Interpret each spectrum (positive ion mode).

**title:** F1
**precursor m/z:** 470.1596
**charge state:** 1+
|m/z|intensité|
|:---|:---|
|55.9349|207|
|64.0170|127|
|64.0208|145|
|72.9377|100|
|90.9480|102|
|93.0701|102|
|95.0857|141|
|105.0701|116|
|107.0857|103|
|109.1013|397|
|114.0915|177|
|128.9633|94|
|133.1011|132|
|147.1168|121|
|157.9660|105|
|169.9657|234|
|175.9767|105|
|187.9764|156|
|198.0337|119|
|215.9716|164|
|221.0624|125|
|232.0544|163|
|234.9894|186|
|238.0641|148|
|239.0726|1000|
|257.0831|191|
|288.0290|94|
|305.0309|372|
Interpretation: Small ions: 147.1168 C11H15+, 133.1011 C10H13+, 114.0915 C6H12NO+, 109.1013 C8H13+, 107.0857 C8H11+, 105.0701 C8H9+, 95.0857 C7H11+, 93.0701 C7H9+. Retention 2.7 min.

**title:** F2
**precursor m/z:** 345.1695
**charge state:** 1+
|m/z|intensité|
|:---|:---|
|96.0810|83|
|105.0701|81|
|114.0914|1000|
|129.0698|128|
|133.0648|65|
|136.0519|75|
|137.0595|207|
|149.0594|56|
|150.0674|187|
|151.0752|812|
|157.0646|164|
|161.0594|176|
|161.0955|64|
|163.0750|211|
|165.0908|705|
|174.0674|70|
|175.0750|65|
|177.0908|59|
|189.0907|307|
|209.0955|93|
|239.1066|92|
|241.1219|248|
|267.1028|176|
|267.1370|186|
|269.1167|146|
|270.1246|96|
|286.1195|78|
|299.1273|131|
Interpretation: Small ions: 157.0646 C11H9O+, 129.0698 C10H9+, 114.0914 C6H12NO+, 105.0701 C8H9+, 96.0810 C6H10N+. Retention 2.7 min.

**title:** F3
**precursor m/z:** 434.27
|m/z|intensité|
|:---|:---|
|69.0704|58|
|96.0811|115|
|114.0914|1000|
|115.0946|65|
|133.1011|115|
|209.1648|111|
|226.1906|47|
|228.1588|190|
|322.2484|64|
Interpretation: Small ions: 133.1011 C10H13+, 114.0914 C6H12NO+, 96.0811 C6H10N+, 69.0704 C5H9+. Retention 2.7 min.

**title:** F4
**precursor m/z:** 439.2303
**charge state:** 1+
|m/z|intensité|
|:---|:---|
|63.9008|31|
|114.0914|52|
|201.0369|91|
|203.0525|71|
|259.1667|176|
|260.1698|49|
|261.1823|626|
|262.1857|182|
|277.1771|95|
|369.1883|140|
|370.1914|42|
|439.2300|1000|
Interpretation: Small ions: 114.0914 C6H12NO+. Retention 2.7 min.

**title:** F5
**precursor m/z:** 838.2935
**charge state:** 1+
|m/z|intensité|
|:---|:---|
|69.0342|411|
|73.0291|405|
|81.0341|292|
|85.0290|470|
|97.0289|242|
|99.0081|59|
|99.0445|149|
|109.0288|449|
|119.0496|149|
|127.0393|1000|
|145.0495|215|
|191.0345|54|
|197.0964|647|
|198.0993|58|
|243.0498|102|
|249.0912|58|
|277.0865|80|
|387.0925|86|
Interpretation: Small ions: 145.0495 C6H9O4+, 127.0393 C6H7O3+, 109.0288 C6H5O2+, 99.0445 C5H7O2+, 99.0081 C4H3O3+, 97.0289 C5H5O2+, 85.0290 C4H5O2+, 81.0341 C5H5O+. Retention 2.7 min.

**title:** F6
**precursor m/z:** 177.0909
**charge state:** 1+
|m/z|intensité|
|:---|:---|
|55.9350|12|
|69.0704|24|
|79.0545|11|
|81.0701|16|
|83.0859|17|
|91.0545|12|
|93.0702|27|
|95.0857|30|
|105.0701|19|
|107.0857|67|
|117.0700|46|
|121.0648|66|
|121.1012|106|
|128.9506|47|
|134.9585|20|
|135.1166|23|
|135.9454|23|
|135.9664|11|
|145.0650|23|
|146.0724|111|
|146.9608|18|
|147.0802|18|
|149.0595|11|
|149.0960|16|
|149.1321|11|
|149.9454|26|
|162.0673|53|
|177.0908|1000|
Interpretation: Small ions: 149.0960 C10H13O+, 147.0802 C10H11O+, 121.0648 C8H9O+, 117.0700 C9H9+, 107.0857 C8H11+, 105.0701 C8H9+, 95.0857 C7H11+, 93.0702 C7H9+, 91.0545 C7H7+, 83.0859 C6H11+, 81.0701 C6H9+, 79.0545 C6H7+, 69.0704 C5H9+. Retention 2.7 min.

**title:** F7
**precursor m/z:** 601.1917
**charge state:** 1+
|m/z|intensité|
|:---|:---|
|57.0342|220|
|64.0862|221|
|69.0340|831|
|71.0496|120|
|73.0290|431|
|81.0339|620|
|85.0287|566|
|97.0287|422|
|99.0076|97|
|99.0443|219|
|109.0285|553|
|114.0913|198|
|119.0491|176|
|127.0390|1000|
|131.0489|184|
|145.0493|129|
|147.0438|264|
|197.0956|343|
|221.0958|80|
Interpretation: Small ions: 131.0489 C9H7O+, 127.0390 C6H7O3+, 114.0913 C6H12NO+, 109.0285 C6H5O2+, 99.0443 C5H7O2+, 99.0076 C4H3O3+, 97.0287 C5H5O2+, 85.0287 C4H5O2+, 81.0339 C5H5O+, 73.0290 C3H5O2+, 71.0496 C4H7O+, 69.0340 C4H5O+. Retention 2.7 min.

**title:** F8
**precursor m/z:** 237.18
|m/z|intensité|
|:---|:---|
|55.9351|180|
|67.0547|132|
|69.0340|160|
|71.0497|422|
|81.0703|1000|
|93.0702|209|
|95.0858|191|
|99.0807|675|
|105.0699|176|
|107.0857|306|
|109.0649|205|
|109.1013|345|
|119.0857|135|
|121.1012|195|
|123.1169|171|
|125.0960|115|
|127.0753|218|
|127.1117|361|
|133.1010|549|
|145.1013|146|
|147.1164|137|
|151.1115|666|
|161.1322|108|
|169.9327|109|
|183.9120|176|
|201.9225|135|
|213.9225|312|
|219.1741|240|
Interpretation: Not annotated. Retention 2.7 min.

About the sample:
Species: Euphorbiaceae
Mass spectrometer: Q-Exactive Plus
Preparation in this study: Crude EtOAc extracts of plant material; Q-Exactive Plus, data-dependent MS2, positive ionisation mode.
Material: plant crude extract
Method: Q-Exactive Plus, ddMS2, positive mode
Setting: New Caledonia
Extract: ethyl acetate
Dataset: New Caledonian Euphorbiaceae part1
Accession: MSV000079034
